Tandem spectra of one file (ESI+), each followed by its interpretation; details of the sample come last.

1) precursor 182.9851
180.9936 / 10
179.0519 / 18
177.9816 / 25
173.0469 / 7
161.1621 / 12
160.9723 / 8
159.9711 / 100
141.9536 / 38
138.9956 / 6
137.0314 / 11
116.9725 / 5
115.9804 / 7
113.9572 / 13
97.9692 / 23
Likely inorganic or metal-containing ion. Observed at 1.5 min.

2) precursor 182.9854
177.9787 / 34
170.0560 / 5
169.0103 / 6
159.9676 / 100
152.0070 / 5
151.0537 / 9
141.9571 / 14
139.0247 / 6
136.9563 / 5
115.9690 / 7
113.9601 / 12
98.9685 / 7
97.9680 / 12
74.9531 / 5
Likely inorganic or metal-containing ion. Observed at 1.3 min.

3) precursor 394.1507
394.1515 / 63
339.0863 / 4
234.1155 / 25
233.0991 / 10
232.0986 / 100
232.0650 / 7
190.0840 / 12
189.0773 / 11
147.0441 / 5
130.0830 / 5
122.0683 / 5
Best ion formula, uncertain: C19H24NO8+. This scan alone may not settle the call. Observed at 1.3 min.

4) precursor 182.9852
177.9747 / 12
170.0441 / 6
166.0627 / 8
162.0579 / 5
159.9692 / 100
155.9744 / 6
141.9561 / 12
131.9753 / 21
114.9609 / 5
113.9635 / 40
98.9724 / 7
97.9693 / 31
Likely inorganic or metal-containing ion. Observed at 1.3 min.

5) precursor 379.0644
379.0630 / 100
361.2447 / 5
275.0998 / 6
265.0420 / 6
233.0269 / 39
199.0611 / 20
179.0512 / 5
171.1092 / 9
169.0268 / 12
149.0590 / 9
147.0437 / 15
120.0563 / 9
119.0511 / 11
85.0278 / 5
Best ion formula, uncertain: C15H16NaO10+. Observed at 1.3 min.
Peaks:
  85.0278 = C4H5O2+
  120.0563 = C8H8O+•
  147.0437 = C9H7O2+
  149.0590 = C9H9O2+
  169.0268 = C9H6NaO2+
  199.0611 = C9H11O5+
  233.0269 = C6H10NaO8+
  379.0630 = precursor
Chance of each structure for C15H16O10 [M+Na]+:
  Coumaroyl + C6H9O8, O=C(C=Cc1ccc(O)cc1)OC(C(=O)O)C(O)C(O)C(O)C(=O)O, p=0.18
  other, p=0.82

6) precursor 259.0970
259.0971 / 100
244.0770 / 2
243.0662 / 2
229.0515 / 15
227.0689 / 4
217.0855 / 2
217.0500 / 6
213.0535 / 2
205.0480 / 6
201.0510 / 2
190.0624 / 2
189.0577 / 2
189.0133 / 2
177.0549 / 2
Ion formula C15H15O4+; adduct and structure open. Observed at 1.5 min.

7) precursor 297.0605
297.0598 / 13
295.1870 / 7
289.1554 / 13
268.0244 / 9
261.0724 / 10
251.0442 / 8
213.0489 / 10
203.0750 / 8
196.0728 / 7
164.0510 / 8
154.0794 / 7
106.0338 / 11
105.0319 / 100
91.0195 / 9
Best ion formula, uncertain: C13H13O8+. This scan alone may not settle the call. Much of the strong signal is not assigned to this ion. Observed at 1.4 min.

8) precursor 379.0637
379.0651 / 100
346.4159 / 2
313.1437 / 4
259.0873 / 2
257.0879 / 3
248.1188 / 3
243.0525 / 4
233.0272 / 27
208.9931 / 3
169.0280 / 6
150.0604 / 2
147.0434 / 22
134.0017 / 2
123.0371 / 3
Likely formula C15H16O10 ([M+Na]+, ion C15H16NaO10+). This scan alone may not settle the call. Observed at 1.4 min.
Peaks:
  147.0434 = C9H7O2+
  208.9931 = C5H5O9+
  233.0272 = C6H10NaO8+
  379.0651 = precursor
Chance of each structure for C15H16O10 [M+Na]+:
  Coumaroyl + C6H9O8, O=C(C=Cc1ccc(O)cc1)OC(C(=O)O)C(O)C(O)C(O)C(=O)O, p=0.17
  other, p=0.83

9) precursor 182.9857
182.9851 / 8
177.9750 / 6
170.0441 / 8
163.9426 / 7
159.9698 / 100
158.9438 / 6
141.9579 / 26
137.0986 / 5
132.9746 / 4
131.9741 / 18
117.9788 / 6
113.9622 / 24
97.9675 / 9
Likely inorganic or metal-containing ion. Observed at 1.5 min.

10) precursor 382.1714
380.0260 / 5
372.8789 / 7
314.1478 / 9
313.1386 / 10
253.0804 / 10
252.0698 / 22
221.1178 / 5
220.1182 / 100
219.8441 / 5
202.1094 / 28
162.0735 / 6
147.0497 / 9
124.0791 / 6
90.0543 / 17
Best ion formula, uncertain: C15H28NO10+. Observed at 1.2 min.
Peaks:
  90.0543 = C3H8NO2+
  220.1182 = C9H18NO5+
  221.1178 = C13H17O3+

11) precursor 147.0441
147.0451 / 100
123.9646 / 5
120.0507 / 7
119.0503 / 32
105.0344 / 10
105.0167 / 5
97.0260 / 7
Best ion formula, uncertain: C9H7O2+. Observed at 1.1 min.
Peaks:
  105.0344 = C7H5O+ (loss of C2H2O)
  119.0503 = C8H7O+ (loss of CO)
  147.0451 = precursor

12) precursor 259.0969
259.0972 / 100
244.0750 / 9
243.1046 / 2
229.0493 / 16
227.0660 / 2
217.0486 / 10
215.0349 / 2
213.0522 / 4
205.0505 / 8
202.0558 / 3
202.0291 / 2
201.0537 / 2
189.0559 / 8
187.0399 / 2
Ion formula C15H15O4+; adduct and structure open. May be an in-source fragment. Observed at 1.5 min.

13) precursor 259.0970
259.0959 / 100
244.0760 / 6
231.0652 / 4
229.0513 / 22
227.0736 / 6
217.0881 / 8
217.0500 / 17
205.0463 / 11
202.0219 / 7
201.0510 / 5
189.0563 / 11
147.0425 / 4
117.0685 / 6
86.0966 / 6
Mass differences fit C2H4 to 231.0652, C3H6 to 217.0500. Low-mass fragments fit 86.0966 C5H12N+. Possible markers: 86.0966 (leucine or isoleucine immonium). Observed at 1.3 min.

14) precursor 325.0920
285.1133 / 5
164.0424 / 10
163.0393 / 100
Best ion formula, uncertain: C15H17O8+. Observed at 1.6 min.
Peaks:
  163.0393 = C9H7O3+

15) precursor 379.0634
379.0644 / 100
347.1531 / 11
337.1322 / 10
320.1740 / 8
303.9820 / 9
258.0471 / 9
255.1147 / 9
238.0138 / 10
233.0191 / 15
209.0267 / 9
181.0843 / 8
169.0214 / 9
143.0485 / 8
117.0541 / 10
Best ion formula, uncertain: C15H16NaO10+. This scan alone may not settle the call. Observed at 1.2 min.

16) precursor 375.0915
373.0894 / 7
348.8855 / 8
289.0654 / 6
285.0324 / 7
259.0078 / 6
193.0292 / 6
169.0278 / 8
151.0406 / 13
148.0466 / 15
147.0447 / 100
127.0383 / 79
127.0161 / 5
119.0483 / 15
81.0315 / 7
Likely formula C15H18O11 ([M+H]+, ion C15H19O11+). This scan alone may not settle the call. Observed at 1.1 min.
Peaks:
  119.0483 = C8H7O+
  127.0383 = C6H7O3+
  147.0447 = C9H7O2+
  259.0078 = C9H7O9+

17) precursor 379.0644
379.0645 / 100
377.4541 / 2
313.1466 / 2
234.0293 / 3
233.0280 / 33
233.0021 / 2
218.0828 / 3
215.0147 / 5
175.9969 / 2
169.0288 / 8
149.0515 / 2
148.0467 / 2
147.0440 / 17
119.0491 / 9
Tentatively Coumaroyl + C6H9O8, O=C(C=Cc1ccc(O)cc1)OC(C(=O)O)C(O)C(O)C(O)C(=O)O (C15H16O10, [M+Na]+). Observed at 1.5 min.
Peaks:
  119.0491 = C8H7O+
  147.0440 = C9H7O2+
  233.0280 = C6H10NaO8+
  379.0645 = precursor
Chance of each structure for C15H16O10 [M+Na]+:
  Coumaroyl + C6H9O8, O=C(C=Cc1ccc(O)cc1)OC(C(=O)O)C(O)C(O)C(O)C(=O)O, p=0.61
  other, p=0.39

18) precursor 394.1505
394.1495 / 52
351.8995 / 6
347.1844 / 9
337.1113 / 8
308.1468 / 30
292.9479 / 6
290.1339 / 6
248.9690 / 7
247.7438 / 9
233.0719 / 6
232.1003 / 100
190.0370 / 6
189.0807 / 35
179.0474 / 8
Best ion formula, uncertain: C19H24NO8+. This scan alone may not settle the call. Much of the strong signal is not assigned to this ion. Observed at 1.2 min.

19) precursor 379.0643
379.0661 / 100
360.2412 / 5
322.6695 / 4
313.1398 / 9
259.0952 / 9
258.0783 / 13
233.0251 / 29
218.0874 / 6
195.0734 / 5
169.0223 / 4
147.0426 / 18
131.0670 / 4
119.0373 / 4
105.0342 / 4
Best ion formula, uncertain: C15H16NaO10+. This scan alone may not settle the call. Observed at 1.4 min.

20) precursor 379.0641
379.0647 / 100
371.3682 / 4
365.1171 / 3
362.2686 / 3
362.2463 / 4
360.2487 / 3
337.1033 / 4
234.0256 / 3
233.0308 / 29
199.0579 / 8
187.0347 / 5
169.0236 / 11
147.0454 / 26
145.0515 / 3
Best ion formula, uncertain: C15H16NaO10+. This scan alone may not settle the call. Observed at 1.3 min.

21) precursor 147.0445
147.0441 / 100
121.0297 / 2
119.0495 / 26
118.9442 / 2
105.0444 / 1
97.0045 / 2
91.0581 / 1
Ion formula C9H7O2+; adduct and structure open. This scan alone may not settle the call. Observed at 1.3 min.
Peaks:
  119.0495 = C8H7O+ (loss of CO)
  147.0441 = precursor

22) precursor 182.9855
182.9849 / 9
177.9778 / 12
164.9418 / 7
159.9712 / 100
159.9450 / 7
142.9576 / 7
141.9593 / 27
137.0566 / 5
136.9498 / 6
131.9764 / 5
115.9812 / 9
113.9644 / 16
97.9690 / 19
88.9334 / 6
Likely inorganic or metal-containing ion. Observed at 1.3 min.

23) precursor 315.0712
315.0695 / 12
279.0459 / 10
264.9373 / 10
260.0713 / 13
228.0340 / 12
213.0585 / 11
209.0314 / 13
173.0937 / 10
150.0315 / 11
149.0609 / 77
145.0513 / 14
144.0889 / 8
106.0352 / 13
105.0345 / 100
Tentatively 2-benzoyloxy-3,4,5-trihydroxyhexanedioic acid, O=C(OC(C(=O)O)C(O)C(O)C(O)C(=O)O)c1ccccc1 (C13H14O9, [M+H]+). This scan alone may not settle the call. Observed at 1.4 min.
Peaks:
  105.0345 = C7H5O+
  149.0609 = C9H9O2+
  150.0315 = C8H6O3+•
  315.0695 = precursor
Chance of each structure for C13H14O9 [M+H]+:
  2-benzoyloxy-3,4,5-trihydroxyhexanedioic acid, O=C(OC(C(=O)O)C(O)C(O)C(O)C(=O)O)c1ccccc1, p=0.59
  other, p=0.41

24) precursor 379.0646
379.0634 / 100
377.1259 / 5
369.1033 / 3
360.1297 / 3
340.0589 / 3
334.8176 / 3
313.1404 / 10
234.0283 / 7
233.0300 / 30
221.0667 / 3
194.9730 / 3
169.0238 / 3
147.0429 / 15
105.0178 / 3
[M+Na]+ of C15H16O10; a weak lead is Coumaroyl + C6H9O8, O=C(C=Cc1ccc(O)cc1)OC(C(=O)O)C(O)C(O)C(O)C(=O)O or something close to it. This scan alone may not settle the call. Observed at 1.6 min.
Peaks:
  105.0178 = C3H5O4+
  147.0429 = C7H8NaO2+
  221.0667 = C8H13O7+
  233.0300 = C8H9O8+
  379.0634 = precursor
Chance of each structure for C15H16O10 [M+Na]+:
  Coumaroyl + C6H9O8, O=C(C=Cc1ccc(O)cc1)OC(C(=O)O)C(O)C(O)C(O)C(=O)O, p=0.22
  other, p=0.78

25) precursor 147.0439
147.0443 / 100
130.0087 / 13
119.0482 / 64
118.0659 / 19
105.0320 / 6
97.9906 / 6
Best ion formula, uncertain: C9H7O2+. Observed at 1.3 min.

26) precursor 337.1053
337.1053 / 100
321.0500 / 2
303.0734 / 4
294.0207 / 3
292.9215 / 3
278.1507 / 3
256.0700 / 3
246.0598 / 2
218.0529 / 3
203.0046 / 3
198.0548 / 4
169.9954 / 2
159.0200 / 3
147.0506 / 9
Ion formula C18H18NaO5+; adduct and structure open. Another ion of the same compound would help confirm this. Observed at 1.2 min.

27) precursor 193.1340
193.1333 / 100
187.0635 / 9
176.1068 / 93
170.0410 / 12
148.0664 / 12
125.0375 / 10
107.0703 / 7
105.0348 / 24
Likely formula C11H16N2O ([M+H]+, ion C11H17N2O+). This scan alone may not settle the call. Observed at 1.3 min.
Peaks:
  176.1068 = C11H14NO+ (loss of NH3)
  193.1333 = precursor
Chance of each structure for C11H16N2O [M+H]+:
  Aminobutyl benzamide, NCCCCNC(=O)c1ccccc1, p=0.24
  other, p=0.76

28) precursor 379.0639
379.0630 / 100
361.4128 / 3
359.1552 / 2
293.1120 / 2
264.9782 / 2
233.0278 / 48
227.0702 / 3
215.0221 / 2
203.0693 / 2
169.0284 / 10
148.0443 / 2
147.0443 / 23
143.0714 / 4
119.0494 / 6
Likely formula C15H16O10 ([M+Na]+, ion C15H16NaO10+). This scan alone may not settle the call. Observed at 1.4 min.
Peaks:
  119.0494 = C8H7O+
  143.0714 = C7H11O3+
  147.0443 = C9H7O2+
  227.0702 = C14H11O3+
  233.0278 = C6H10NaO8+
  379.0630 = precursor
Chance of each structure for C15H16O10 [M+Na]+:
  Coumaroyl + C6H9O8, O=C(C=Cc1ccc(O)cc1)OC(C(=O)O)C(O)C(O)C(O)C(=O)O, p=0.17
  other, p=0.83

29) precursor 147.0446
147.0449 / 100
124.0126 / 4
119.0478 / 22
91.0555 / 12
Best ion formula, uncertain: C9H7O2+. This scan alone may not settle the call. Observed at 1.1 min.

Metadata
Organism: Citrus sinensis
MS platform: maXis 4G
Preparation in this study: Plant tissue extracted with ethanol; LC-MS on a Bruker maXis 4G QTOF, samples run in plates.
Sample: hlb disease rating: 4; health: Sick; genotype: rootstock: Swingle; strain: Valencia; material: Roots
Study: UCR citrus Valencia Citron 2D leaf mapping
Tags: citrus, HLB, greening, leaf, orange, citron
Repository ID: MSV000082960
